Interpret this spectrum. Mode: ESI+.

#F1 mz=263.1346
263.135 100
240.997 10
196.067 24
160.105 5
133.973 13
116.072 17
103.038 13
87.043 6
By mass alone: 103.038 C4H7O3+, 87.043 C4H7O2+. RT = 2.2 min

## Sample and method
Species: Homo sapiens
MS platform: maXis
Preparation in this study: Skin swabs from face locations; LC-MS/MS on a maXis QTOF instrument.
Time: day 14, 84 hours after use
Material: facial skin swab
Treatment: Colgate facial cleanser
Data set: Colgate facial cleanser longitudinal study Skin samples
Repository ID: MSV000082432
